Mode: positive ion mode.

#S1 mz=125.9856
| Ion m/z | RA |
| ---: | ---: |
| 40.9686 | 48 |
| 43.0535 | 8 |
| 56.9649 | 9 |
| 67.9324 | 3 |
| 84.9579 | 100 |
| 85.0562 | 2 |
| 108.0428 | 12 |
Reads as inorganic or metal-containing ion. Confidence 0.80. Elutes at 1.9 min.

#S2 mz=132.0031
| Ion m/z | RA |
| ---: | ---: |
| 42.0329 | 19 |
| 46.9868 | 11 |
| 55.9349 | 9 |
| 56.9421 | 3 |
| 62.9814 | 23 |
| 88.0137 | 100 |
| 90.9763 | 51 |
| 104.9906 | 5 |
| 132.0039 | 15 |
Reads as inorganic or metal-containing ion. This scan alone may not settle the call. Confidence 0.78. Elutes at 1.9 min.

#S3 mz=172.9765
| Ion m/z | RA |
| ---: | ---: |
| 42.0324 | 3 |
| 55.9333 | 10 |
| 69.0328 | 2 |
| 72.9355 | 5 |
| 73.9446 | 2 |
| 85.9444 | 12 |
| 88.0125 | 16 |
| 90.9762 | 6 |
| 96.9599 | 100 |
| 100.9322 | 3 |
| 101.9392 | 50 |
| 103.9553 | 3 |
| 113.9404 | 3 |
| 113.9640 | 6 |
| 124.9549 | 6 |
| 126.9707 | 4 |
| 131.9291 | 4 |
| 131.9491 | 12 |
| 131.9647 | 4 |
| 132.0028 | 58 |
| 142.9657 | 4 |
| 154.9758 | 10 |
Reads as inorganic or metal-containing ion. Confidence 0.80. Elutes at 1.9 min.

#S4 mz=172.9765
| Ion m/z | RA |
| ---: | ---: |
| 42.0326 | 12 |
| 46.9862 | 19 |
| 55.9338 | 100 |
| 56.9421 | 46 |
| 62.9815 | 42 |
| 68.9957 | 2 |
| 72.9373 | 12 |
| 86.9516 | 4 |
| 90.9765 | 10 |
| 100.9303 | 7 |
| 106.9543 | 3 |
Reads as inorganic or metal-containing ion. Confidence 0.80. Elutes at 1.9 min.

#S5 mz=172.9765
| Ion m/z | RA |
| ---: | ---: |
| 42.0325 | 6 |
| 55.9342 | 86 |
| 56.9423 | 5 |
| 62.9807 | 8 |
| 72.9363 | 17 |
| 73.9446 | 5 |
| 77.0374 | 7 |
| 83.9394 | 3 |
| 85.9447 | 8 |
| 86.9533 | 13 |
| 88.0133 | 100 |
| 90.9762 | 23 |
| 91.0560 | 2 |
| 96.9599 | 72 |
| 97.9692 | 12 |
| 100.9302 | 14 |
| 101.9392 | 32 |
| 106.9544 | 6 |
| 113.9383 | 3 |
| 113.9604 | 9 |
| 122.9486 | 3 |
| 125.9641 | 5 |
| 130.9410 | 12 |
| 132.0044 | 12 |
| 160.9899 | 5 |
Reads as inorganic or metal-containing ion. Confidence 0.80. Elutes at 1.9 min.

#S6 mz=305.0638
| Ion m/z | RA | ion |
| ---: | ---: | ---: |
| 151.0384 | 2 |  |
| 249.0736 | 2 |  |
| 259.0585 | 28 | C14H11O5+ (CH2O2 lost) |
| 277.0695 | 54 | C14H13O6+ (CO lost) |
| 287.0536 | 39 | C15H11O6+ (H2O lost) |
| 305.0641 | 100 | precursor |
C15H13O7+; most likely C15H12O7 as [M+H]+. No structure assigned. Confidence 0.78. Elutes at 1.9 min.

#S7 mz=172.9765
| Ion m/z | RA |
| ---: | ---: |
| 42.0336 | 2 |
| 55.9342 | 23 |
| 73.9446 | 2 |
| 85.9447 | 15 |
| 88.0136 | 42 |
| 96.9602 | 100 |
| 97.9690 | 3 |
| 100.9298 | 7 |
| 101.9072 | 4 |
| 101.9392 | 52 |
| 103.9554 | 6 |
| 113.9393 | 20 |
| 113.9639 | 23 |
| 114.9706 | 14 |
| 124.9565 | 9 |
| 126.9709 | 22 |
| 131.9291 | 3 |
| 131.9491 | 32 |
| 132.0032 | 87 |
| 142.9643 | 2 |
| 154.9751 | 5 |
Reads as inorganic or metal-containing ion. Confidence 0.80. Elutes at 1.9 min.

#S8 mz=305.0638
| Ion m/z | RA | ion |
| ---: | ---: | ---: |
| 41.0373 | 15 | C3H5+ |
| 67.0180 | 18 | C4H3O+ |
| 67.0517 | 16 |  |
| 69.0330 | 31 | C4H5O+ |
| 77.0375 | 20 | C6H5+ |
| 79.0554 | 21 | C6H7+ |
| 91.0541 | 49 | C7H7+ |
| 95.0490 | 18 | C6H7O+ |
| 105.0329 | 21 | C7H5O+ |
| 107.0487 | 35 | C7H7O+ |
| 115.0550 | 26 | C9H7+ |
| 116.0585 | 16 |  |
| 117.0695 | 21 | C9H9+ |
| 119.0860 | 21 |  |
| 127.0528 | 22 | C10H7+ |
| 128.0614 | 69 |  |
| 129.0699 | 83 | C10H9+ |
| 133.0630 | 26 | C9H9O+ |
| 135.0432 | 30 | C8H7O2+ |
| 137.0592 | 14 | C8H9O2+ |
| 145.0631 | 14 | C10H9O+ |
| 147.0802 | 31 |  |
| 151.0384 | 27 | C8H7O3+ |
| 157.0628 | 100 | C11H9O+ |
| 160.0506 | 34 |  |
| 161.0580 | 14 | C10H9O2+ |
| 175.0742 | 47 | C11H11O2+ |
| 177.0552 | 15 | C10H9O3+ |
| 181.0482 | 26 | C9H9O4+ |
| 185.0588 | 45 | C12H9O2+ |
| 201.0544 | 18 | C12H9O3+ |
| 202.0652 | 17 |  |
| 203.0701 | 23 | C12H11O3+ |
| 213.0526 | 20 | C13H9O3+ (C2H4O4 lost) |
| 231.0637 | 37 | C13H11O4+ (C2H2O3 lost) |
| 259.0580 | 16 | C14H11O5+ (CH2O2 lost) |
C15H13O7+; most likely C15H12O7 as [M+H]+. No structure assigned. Confidence 0.80. Elutes at 1.9 min.

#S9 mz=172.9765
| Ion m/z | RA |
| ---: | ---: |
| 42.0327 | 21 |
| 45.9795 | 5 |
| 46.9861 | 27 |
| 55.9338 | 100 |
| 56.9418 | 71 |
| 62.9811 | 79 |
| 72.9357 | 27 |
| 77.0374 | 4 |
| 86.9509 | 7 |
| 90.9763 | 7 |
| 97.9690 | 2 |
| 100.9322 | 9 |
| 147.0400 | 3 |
Reads as inorganic or metal-containing ion. Confidence 0.80. Elutes at 1.9 min.

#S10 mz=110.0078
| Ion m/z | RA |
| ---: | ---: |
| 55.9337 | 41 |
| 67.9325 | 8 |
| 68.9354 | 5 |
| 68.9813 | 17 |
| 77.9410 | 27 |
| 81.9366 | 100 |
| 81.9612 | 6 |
Reads as inorganic or metal-containing ion. This scan alone may not settle the call. Confidence 0.78. Elutes at 1.8 min.

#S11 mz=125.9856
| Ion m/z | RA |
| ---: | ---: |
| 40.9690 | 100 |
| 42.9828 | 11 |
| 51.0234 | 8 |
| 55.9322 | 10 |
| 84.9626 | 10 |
Reads as inorganic or metal-containing ion. Confidence 0.80. Elutes at 1.9 min.

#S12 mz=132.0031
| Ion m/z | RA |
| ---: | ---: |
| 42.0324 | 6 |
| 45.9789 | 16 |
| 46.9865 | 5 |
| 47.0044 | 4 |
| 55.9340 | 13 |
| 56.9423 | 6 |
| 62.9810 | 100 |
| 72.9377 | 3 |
Reads as inorganic or metal-containing ion. Confidence 0.80. Elutes at 1.9 min.

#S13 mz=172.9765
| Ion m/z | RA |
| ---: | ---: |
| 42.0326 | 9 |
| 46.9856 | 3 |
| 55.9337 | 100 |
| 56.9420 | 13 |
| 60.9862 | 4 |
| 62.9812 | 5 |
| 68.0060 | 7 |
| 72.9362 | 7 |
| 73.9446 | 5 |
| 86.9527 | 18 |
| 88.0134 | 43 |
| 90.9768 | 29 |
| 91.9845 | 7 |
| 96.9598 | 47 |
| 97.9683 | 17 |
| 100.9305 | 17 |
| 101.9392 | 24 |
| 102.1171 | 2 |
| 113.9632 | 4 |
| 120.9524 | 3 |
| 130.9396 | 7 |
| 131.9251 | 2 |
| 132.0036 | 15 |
Reads as inorganic or metal-containing ion. Confidence 0.80. Elutes at 1.9 min.

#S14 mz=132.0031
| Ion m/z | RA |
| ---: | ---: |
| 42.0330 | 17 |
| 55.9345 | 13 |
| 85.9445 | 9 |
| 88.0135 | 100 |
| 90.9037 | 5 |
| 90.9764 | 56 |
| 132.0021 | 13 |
Reads as inorganic or metal-containing ion. This scan alone may not settle the call. Confidence 0.78. Elutes at 1.9 min.

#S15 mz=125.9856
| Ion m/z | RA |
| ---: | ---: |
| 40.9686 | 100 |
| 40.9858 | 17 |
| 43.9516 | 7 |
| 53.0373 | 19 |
Reads as inorganic or metal-containing ion. This scan alone may not settle the call. Confidence 0.75. Elutes at 1.9 min.

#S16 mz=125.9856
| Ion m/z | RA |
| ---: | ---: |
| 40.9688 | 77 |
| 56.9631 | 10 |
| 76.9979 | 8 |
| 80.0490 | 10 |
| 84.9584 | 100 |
Reads as inorganic or metal-containing ion. Confidence 0.80. Elutes at 1.9 min.

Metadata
Source: Penicillium atrosanguineum
MS platform: 6545 Q-TOF LC/MS
Preparation in this study: Cultures grown 11 days at 25 C, extracted with methanol or diluted in acetonitrile, analysed by LC-MS on an Agilent 6545 Q-TOF.
This injection: genotype: wild type; medium: PDB Difco; time: 11 days; strain: 34669; extract: methanol 1:1
Study: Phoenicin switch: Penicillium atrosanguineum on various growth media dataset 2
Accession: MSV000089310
